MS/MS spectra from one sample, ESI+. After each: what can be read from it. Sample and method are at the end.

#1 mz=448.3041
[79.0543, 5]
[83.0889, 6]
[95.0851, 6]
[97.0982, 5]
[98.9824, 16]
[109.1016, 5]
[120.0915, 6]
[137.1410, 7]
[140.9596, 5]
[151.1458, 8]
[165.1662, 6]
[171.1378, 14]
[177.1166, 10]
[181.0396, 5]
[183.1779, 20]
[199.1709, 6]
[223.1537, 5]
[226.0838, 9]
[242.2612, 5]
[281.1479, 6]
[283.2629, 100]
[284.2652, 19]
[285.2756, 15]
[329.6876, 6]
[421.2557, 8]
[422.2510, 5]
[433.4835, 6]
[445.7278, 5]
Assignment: Ion formula probably C26H42NO5+. This scan alone may not settle the call. (p = 0.86). RT 7.4 min.
Peak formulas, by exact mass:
  m/z 283.2629 C18H35O2+
  m/z 223.1537 C10H23O5+
  m/z 171.1378 C10H19O2+
  m/z 109.1016 C8H13+
  m/z 95.0851 C7H11+
  m/z 79.0543 C6H7+

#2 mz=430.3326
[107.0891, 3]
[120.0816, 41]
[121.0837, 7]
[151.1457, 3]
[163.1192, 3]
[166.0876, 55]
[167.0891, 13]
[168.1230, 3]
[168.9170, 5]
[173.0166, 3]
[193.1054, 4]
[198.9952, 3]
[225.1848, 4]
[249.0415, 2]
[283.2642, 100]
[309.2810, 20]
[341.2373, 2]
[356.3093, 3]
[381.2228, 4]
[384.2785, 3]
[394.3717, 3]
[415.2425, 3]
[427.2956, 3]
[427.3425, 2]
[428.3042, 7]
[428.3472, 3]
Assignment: The ion is C27H44NO3+. This scan alone may not settle the call. RT 7.6 min.

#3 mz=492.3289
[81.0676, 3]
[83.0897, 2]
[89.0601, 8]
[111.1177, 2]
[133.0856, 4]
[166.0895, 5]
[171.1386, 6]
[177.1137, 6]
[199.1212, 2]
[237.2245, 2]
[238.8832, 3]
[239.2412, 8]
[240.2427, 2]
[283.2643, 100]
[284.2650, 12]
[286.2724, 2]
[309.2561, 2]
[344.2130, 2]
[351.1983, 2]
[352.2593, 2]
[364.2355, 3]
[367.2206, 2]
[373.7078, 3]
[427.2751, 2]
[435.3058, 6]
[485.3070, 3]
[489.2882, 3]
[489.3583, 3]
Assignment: Ion formula probably C28H46NO6+. This scan alone may not settle the call. (p = 0.68). RT 7.3 min.
Peak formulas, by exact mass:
  m/z 283.2643 C18H35O2+
  m/z 171.1386 C10H19O2+

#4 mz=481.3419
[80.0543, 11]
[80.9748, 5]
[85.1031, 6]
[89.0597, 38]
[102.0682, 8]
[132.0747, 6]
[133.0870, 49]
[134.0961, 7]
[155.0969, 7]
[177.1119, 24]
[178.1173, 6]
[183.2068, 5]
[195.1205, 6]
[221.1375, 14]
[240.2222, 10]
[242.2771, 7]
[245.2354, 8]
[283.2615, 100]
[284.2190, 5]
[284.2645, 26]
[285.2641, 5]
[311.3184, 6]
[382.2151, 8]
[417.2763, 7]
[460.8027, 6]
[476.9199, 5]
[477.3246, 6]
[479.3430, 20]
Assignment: Low-mass fragments fit 134.0961 C9H12N+, 89.0597 C4H9O2+. RT 7.3 min.

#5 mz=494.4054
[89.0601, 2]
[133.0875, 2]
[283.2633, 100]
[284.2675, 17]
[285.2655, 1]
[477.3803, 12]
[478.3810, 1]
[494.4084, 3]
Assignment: The ion is C26H56NO7+. Some main peaks are unassigned, so the spectrum may be mixed. RT 7.6 min.

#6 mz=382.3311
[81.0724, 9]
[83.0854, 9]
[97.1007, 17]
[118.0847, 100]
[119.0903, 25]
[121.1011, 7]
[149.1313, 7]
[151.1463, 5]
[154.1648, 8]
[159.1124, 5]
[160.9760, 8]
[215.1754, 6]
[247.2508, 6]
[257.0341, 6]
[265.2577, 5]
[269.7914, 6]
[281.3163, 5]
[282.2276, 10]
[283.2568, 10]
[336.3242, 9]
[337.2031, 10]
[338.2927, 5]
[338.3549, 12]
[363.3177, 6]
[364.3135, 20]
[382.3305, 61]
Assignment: The ion is C23H44NO3+. Some main peaks are unassigned, so the spectrum may be mixed. RT 7.5 min.

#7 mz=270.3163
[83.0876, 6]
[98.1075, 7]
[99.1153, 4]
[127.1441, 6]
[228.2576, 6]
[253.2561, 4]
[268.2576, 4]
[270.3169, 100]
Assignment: Ion formula probably C18H40N+. This scan alone may not settle the call. RT 7.1 min.

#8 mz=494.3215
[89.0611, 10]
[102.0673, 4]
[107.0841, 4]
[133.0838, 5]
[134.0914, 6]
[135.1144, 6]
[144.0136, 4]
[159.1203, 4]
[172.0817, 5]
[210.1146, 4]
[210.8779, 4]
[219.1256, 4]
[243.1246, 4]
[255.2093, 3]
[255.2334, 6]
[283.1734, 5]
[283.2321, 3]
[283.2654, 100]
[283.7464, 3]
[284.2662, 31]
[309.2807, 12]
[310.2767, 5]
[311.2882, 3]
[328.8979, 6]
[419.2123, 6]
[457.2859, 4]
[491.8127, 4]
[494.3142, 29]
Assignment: Ion formula probably C29H45NNaO4+. Another ion of the same compound would help confirm this. RT 7.5 min.

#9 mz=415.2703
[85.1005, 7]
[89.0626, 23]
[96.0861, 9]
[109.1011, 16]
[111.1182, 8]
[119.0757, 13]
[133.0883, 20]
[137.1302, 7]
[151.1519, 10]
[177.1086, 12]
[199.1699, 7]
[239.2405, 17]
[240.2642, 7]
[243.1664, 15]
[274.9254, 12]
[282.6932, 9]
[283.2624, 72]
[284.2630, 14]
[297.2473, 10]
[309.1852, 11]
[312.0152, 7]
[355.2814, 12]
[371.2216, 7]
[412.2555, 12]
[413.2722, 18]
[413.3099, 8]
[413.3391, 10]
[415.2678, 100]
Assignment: Low-mass fragments fit 109.1011 C8H13+, 85.1005 C6H13+. RT 7.4 min.

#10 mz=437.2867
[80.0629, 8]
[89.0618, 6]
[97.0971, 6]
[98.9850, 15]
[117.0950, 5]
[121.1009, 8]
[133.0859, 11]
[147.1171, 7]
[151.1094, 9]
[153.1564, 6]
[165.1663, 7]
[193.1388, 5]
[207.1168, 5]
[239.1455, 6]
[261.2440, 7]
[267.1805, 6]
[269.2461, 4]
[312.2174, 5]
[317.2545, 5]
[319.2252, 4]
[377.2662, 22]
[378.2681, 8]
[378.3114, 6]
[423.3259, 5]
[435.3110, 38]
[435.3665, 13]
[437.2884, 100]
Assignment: Ion formula probably C23H42NaO6+. This scan alone may not settle the call. RT 7.3 min.

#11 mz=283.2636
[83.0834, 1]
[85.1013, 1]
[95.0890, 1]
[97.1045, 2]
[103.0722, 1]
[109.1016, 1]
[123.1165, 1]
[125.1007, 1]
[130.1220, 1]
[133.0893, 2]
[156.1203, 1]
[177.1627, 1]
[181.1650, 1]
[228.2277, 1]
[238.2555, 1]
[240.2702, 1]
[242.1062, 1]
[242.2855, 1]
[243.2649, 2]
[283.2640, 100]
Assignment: Ion formula probably C18H35O2+. This scan alone may not settle the call. RT 7.5 min.

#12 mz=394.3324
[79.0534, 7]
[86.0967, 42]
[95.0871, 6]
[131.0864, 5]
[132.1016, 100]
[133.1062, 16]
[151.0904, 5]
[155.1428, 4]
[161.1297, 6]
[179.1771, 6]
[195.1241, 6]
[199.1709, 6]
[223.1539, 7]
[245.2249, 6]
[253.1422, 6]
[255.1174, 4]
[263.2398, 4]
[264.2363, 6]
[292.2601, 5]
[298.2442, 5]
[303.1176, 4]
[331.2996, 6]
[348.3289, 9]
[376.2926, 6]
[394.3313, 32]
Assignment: Ion C24H44NO3+, likely [M+H]+ of C24H43NO3; structure open. Likely class: Carboxylic acids and derivatives. This scan alone may not settle the call. (p = 0.85). RT 7.3 min.
Peak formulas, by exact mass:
  m/z 394.3313 precursor
  m/z 331.2996 C23H39O+ (CH5NO2 lost)
  m/z 245.2249 C18H29+
  m/z 132.1016 C6H14NO2+
  m/z 86.0967 C5H12N+
  m/z 79.0534 C6H7+

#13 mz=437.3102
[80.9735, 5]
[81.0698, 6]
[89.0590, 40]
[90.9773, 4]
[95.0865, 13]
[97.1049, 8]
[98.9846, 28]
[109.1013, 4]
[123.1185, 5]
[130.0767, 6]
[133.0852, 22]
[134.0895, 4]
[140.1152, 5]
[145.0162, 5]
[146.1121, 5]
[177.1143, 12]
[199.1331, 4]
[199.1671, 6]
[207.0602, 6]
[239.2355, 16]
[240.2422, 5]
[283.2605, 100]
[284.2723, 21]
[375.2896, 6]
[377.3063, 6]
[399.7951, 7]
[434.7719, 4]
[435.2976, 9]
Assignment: Low-mass fragments fit 89.0590 C4H9O2+, 81.0698 C6H9+. RT 7.4 min.

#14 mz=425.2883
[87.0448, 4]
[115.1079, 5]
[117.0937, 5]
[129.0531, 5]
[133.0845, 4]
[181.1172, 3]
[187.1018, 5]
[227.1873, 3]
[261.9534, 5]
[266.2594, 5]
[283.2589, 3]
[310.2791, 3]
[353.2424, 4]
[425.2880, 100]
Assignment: Ion formula probably C22H42NaO6+. This scan alone may not settle the call. RT 7.5 min.

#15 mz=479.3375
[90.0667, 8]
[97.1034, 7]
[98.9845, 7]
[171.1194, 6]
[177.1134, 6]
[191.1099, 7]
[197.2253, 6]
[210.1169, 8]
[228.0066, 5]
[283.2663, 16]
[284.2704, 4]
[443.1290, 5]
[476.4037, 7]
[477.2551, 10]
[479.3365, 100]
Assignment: Ion formula probably C28H47O6+. This scan alone may not settle the call. RT 7.3 min.

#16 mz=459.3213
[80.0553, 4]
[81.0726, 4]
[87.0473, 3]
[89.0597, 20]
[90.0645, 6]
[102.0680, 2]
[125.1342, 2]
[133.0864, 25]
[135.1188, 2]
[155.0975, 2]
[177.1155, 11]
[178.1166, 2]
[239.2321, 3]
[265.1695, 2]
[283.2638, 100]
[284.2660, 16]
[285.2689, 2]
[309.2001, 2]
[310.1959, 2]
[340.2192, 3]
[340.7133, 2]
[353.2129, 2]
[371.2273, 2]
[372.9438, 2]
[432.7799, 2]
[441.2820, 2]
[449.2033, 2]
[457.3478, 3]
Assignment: Ion formula probably C27H43N2O4+. This scan alone may not settle the call. (p = 0.70). RT 7.4 min.
Peak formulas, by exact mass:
  m/z 283.2638 C18H35O2+
  m/z 177.1155 C11H15NO+•

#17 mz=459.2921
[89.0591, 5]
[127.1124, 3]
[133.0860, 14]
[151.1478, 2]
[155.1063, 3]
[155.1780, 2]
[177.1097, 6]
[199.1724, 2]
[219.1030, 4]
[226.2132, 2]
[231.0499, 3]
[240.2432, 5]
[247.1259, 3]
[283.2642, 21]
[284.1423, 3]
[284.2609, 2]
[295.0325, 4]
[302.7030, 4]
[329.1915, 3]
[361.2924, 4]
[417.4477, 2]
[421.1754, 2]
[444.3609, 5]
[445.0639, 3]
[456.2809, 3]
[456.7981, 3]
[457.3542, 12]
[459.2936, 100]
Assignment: Ion formula probably C24H43O8+. This scan alone may not settle the call. RT 7.4 min.

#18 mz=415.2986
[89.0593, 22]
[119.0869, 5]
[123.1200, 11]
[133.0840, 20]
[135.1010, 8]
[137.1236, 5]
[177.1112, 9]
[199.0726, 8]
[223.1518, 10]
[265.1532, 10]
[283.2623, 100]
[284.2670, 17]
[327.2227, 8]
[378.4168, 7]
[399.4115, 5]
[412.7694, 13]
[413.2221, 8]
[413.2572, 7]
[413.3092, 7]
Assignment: Low-mass fragments fit 135.1010 C6H15O3+, 89.0593 C4H9O2+. RT 7.4 min.

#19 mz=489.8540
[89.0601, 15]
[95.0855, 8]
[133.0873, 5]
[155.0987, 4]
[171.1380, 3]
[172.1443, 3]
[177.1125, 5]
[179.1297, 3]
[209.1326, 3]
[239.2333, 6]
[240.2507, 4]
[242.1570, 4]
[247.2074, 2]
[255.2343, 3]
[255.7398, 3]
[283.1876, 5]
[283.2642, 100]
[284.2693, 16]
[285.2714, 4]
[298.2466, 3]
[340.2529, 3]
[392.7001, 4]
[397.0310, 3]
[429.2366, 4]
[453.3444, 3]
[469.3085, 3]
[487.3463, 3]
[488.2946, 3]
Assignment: Low-mass fragments fit 95.0855 C7H11+, 89.0601 C4H9O2+. RT 7.3 min.

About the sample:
Source: Homo sapiens
Mass spectrometer: maXis
Study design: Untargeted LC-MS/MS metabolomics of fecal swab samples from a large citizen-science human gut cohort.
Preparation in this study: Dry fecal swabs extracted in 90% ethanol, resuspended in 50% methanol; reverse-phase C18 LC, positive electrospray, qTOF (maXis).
Material: feces
Clinical group: unhealthy (not otherwise specified)
Extract: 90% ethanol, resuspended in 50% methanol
Data set: AmericanGut3K dataset
